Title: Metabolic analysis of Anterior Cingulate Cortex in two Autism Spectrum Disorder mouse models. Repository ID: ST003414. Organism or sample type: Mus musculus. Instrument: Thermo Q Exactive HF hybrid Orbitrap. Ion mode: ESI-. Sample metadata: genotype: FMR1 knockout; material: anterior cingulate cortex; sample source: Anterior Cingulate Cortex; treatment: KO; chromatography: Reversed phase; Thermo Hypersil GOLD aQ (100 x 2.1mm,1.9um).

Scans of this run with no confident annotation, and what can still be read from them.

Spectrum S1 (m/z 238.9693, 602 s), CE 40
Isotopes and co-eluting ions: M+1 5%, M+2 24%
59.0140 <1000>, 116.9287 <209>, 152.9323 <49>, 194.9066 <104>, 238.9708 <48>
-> Tentative formulas, best first: C6H7O6S2- (42% of fragment height).

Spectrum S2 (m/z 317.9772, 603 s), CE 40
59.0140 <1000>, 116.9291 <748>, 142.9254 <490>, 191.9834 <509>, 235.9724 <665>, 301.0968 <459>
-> Reads as salt cluster ion (C6H11NO8PNaK-).

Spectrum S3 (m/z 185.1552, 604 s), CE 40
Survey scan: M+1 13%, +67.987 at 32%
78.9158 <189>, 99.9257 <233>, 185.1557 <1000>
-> Best ion formula, uncertain: C11H21O2-. This scan alone may not settle the call.

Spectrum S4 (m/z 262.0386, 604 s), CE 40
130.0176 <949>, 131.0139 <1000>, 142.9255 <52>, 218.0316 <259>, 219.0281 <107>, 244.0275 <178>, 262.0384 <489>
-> Likely metal adduct ion.

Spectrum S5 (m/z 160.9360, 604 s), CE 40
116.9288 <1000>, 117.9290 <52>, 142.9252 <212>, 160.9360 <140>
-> Likely inorganic or metal-containing ion.

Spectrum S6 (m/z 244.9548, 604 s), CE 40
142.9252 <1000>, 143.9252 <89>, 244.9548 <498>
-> Likely inorganic or metal-containing ion.

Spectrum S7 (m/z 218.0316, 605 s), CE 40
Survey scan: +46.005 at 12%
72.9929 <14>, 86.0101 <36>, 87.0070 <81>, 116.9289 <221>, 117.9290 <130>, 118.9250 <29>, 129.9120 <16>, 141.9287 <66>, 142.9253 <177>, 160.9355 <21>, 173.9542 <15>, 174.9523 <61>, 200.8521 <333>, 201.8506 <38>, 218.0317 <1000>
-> Likely inorganic or metal-containing ion.

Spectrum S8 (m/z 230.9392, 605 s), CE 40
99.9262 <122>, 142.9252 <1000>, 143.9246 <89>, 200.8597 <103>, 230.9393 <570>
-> Likely inorganic or metal-containing ion. The spectrum may be mixed.

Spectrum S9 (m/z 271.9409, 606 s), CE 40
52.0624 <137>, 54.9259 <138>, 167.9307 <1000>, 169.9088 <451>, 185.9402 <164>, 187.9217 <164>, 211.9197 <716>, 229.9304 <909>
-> Likely inorganic or metal-containing ion.

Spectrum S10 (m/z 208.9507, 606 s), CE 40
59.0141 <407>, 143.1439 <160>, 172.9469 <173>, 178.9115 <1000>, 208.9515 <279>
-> Likely inorganic or metal-containing ion. The spectrum may be mixed.

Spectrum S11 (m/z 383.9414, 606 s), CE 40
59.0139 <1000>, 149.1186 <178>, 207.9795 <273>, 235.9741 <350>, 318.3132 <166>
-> No confident match or formula.

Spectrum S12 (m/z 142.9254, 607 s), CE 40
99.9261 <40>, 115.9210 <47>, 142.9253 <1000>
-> Best ion formula, uncertain: C3BrN2-.

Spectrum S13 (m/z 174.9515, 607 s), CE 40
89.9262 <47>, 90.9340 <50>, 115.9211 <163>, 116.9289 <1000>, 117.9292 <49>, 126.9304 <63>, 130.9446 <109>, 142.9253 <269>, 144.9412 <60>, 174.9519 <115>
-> Likely inorganic or metal-containing ion.

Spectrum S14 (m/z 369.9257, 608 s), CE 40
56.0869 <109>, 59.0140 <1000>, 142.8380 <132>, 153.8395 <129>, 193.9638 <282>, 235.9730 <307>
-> Likely inorganic or metal-containing ion.

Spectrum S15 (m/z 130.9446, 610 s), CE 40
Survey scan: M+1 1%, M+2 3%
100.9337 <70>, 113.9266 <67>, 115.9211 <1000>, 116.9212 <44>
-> Likely inorganic or metal-containing ion.
